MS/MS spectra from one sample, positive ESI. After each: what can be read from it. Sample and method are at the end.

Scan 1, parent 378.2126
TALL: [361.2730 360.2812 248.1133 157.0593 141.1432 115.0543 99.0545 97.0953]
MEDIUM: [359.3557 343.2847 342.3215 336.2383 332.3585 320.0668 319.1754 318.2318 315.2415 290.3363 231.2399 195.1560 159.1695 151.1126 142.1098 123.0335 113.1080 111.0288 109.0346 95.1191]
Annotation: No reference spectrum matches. Formula: undetermined. Small ions: 115.0543 C9H7+, 113.1080 C6H13N2+. Retention 10.9 min.

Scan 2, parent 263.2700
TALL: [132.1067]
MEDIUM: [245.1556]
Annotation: Tentative composition C14H35N2O2+. This scan alone may not settle the call. Some main peaks are unassigned, so the spectrum may be mixed. Retention 12.9 min.

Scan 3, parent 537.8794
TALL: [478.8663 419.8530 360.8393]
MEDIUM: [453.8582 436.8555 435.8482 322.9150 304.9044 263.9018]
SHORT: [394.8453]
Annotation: Reads as inorganic or metal-containing ion. Confidence 0.80. Retention 12.7 min.

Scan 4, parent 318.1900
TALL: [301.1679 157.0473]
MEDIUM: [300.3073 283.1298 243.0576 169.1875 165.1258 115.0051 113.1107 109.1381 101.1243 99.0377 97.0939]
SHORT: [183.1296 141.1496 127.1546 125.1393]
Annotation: Ion formula C15H28NO6+; adduct and structure open. This scan alone may not settle the call. Retention 12.8 min.

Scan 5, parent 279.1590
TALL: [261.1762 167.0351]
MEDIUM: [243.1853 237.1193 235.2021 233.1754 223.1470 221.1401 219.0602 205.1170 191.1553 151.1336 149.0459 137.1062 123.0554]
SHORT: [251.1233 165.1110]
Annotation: Ion formula C16H23O4+; adduct and structure open. This scan alone may not settle the call. Retention 11.7 min.

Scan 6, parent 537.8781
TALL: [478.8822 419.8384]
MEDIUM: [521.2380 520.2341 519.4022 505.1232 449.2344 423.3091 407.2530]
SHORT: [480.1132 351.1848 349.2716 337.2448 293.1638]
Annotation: Reads as inorganic or metal-containing ion. This scan alone may not settle the call. Confidence 0.78. Retention 12.1 min.

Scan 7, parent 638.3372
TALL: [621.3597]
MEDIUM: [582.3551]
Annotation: Tentative composition C33H54NO7P2+. This ion alone may not settle the call. Some main peaks are unassigned, so the spectrum may be mixed. Retention 12.2 min.

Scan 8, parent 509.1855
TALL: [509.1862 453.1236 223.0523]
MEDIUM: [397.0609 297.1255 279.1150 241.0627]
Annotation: Reads as metal adduct ion. Confidence 0.66. Retention 12.2 min.

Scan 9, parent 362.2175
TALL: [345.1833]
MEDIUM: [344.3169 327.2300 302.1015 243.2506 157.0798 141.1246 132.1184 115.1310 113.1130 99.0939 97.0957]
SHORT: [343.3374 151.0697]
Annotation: Ion formula C17H32NO7+; adduct and structure open. This scan alone may not settle the call. Retention 11.0 min.

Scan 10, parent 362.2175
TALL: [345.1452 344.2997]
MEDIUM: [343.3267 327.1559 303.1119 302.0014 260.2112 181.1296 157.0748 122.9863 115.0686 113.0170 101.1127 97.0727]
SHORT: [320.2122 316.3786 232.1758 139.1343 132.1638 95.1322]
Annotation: Ion formula C17H32NO7+; adduct and structure open. This scan alone may not settle the call. Retention 12.1 min.

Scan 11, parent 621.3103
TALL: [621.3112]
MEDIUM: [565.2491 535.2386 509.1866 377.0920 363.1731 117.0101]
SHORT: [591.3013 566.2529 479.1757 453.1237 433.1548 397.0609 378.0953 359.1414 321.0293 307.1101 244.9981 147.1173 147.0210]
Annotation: Likely formula C33H50O7P2 ([M+H]+, ion C33H51O7P2+). This scan alone may not settle the call. Confidence 0.87. Retention 13.0 min.
Assigned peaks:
- 621.3112 C33H51O7P2+ precursor
- 591.3013 C32H49O6P2+ loss of CH2O
- 565.2491 C29H43O7P2+ loss of C4H8
- 535.2386 C28H41O6P2+ loss of C5H10O
- 509.1866 C25H35O7P2+
- 479.1757 C24H33O6P2+
- 453.1237 C21H27O7P2+
- 433.1548 C19H31O7P2+
- 397.0609 C17H19O7P2+
- 377.0920 C15H23O7P2+
- 363.1731 C20H28O4P+
- 359.1414 C20H24O4P+
- 321.0293 C11H15O7P2+
- 307.1101 C16H20O4P+
- 244.9981 C5H11O7P2+
- 147.1173 C11H15+
- 147.0210 C5H8O3P+
Possible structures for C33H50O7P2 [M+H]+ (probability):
- CC(C)(C)c1ccc(OP2OCC3(CO2)COP(=O)(Oc2ccc(C(C)(C)C)cc2C(C)(C)C)OC3)c(C(C)(C)C)c1: 0.29
- CC(C)(C)c1ccc(OP2(=O)OCC3(CO2)COP(=O)(c2ccc(C(C)(C)C)cc2C(C)(C)C)OC3)c(C(C)(C)C)c1 (in silico): 0.03
- something else: 0.68

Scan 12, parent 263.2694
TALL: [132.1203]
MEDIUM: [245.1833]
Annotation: Tentative composition C14H35N2O2+. This scan alone may not settle the call. Some main peaks are unassigned, so the spectrum may be mixed. Retention 11.9 min.

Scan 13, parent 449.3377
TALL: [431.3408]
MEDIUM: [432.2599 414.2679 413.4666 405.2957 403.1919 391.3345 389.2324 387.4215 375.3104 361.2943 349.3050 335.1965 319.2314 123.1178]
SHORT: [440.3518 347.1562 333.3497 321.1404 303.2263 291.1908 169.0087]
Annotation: Tentative composition C26H45N2O4+. This scan alone may not settle the call. Retention 11.6 min.

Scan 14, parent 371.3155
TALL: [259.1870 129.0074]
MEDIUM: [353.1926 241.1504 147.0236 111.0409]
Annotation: Tentative composition C22H43O4+. Some main peaks are unassigned, so the spectrum may be mixed. Retention 12.1 min.

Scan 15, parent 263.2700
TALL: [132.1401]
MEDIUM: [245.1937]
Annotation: Tentative composition C14H35N2O2+. This scan alone may not settle the call. Some main peaks are unassigned, so the spectrum may be mixed. Retention 11.2 min.

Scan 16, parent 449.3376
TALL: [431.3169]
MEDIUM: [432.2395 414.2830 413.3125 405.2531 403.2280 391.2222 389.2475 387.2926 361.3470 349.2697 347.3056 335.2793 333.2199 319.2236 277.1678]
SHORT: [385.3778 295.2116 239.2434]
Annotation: Tentative composition C26H45N2O4+. This scan alone may not settle the call. Retention 12.0 min.

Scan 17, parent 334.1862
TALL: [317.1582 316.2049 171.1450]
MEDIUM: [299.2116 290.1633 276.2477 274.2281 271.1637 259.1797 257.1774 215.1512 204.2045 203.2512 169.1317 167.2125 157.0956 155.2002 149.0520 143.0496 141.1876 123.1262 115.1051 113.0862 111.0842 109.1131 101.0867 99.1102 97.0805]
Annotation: Ion formula C15H28NO7+; adduct and structure open. This scan alone may not settle the call. Retention 13.0 min.

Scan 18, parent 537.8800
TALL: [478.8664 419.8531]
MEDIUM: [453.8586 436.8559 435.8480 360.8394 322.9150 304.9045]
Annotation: Reads as inorganic or metal-containing ion. Confidence 0.80. Retention 11.0 min.

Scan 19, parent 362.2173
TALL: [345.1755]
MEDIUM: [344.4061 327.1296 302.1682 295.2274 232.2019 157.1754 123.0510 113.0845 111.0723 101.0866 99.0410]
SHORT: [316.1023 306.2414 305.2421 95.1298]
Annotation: Ion formula C17H32NO7+; adduct and structure open. This scan alone may not settle the call. Retention 12.7 min.

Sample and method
Organism or sample type: Homo sapiens
Instrument: LTQ Velos ETD
Preparation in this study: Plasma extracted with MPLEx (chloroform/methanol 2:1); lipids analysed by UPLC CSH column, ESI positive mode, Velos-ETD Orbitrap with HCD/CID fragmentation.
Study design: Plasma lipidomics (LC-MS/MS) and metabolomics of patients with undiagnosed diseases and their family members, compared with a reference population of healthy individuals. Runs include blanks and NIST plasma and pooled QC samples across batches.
Material: blood plasma
Method: LC-MS/MS lipidomics, positive mode
Data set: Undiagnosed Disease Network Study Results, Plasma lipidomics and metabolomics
